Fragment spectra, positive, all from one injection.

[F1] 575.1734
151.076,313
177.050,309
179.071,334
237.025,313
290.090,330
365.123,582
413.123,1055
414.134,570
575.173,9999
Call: C26H32NaO13+; most likely C26H32O13 as [M+Na]+. No structure assigned. This scan alone may not settle the call. Confidence 0.85. Retention time: 3.4 min.
Fragment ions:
- 575.173 C26H32NaO13+ precursor
- 365.123 C18H21O8+
- 290.090 C17H15NaO3+•
- 179.071 C10H11O3+
- 151.076 C9H11O2+

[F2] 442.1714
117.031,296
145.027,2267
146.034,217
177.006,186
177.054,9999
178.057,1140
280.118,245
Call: Best ion formula, uncertain: C20H28NO10+. Confidence 0.87. Retention time: 3.1 min.
Fragment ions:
- 177.054 C10H9O3+

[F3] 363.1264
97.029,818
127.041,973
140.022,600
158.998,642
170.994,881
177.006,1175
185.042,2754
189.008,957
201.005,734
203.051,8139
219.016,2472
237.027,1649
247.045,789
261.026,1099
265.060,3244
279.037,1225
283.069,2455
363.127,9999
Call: Best ion formula, uncertain: C13H24NaO10+. Retention time: 0.4 min.

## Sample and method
Source given for the study: food metagenome
Acquired on: maXis
Food category: food_source_plant
Material: Brazil_nuts
Setting: solid material, frozen
Extract: ethanol-water (19:1)
Method: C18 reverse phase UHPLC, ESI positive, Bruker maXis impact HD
Data set: GFOP - Food - Beverage - Data set 1
